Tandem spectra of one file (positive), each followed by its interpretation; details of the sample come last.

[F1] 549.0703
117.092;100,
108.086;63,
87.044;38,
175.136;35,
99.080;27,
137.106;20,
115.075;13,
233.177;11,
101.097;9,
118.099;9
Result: By mass alone: 118.099 C4H12N3O+, 87.044 C4H7O2+. tR 537 s.

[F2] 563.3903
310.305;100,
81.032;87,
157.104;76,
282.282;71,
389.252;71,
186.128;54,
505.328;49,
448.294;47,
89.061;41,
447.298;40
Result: By mass alone: 89.061 C4H9O2+. Often a marker: 89.061 (polyethylene glycol unit); isomers are possible. tR 538 s.

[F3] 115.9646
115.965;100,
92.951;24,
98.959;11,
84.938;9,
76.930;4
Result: Reads as inorganic or metal-containing ion. A better scan would help confirm this. tR 533 s.

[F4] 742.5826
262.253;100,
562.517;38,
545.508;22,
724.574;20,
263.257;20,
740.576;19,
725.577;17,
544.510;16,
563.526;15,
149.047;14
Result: Tentative composition C42H80NO9+. tR 533 s.

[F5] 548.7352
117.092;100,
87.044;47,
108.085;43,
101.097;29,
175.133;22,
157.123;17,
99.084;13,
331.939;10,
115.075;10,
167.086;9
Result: By mass alone: 101.097 C6H13O+, 87.044 C4H7O2+. tR 536 s.

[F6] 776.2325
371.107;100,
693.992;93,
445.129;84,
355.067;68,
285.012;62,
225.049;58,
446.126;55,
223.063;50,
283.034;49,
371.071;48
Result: Reads as siloxane background ion. A better scan would help confirm this. tR 538 s.

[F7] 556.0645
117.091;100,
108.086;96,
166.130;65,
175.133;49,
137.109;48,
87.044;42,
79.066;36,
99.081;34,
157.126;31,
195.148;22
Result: Tentative composition C22H18Cl2F6N3O3+. A better scan would help confirm this. tR 534 s.
Chance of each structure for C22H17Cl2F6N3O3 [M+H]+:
Fluralaner, Cc1cc(C2=NOC(c3cc(Cl)cc(Cl)c3)(C(F)(F)F)C2)ccc1C(=O)NCC(O)=NCC(F)(F)F: 0.16
none of these: 0.84
Peak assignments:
87.044 C4H7O2+
99.081 C6H11O+
117.091 C6H13O2+

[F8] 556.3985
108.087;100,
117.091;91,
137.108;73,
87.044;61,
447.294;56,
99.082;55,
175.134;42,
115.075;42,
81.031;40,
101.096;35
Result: By mass alone: 137.108 C8H13N2+, 99.082 C6H11O+, 87.044 C4H7O2+. tR 536 s.

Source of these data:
Sample origin: Homo sapiens
Acquired on: maXis
Material: stool
Recent antibiotic use: <1 week
Clinical group: rotavirus vaccine non-responder
Extract: ethanol extraction
Dataset: CMI - UVA Fecal Metabolomics 10.11.2018
